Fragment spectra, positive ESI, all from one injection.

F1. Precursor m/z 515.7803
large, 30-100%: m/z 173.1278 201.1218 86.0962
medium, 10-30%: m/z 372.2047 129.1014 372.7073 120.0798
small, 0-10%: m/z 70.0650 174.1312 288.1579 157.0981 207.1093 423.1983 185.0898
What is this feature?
Small ions: 120.0798 C8H10N+, 86.0962 C5H12N+, 70.0650 C4H8N+. Formula: undetermined. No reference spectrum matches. Retention 172 s.

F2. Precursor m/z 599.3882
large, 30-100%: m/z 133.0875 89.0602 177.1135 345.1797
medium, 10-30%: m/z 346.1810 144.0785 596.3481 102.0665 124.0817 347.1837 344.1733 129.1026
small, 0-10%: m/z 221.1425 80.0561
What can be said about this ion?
Small ions: 89.0602 C4H9O2+. Formula: undetermined. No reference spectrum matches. Retention 246 s.

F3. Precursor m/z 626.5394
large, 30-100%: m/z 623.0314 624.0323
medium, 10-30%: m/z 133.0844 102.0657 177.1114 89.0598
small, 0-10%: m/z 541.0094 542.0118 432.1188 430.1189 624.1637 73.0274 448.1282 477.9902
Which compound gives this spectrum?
Small ions: 89.0598 C4H9O2+, 73.0274 C3H5O2+. Formula: undetermined. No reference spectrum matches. Retention 301 s.

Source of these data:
Organism or sample type: Homo sapiens
Acquired on: maXis
Preparation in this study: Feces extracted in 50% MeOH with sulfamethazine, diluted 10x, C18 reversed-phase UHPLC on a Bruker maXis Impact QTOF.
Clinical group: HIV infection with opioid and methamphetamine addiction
Method: C18 RP-UHPLC, Bruker maXis Impact
Extract: 50% methanol
Treatment: no buffer
Material: feces
Dataset: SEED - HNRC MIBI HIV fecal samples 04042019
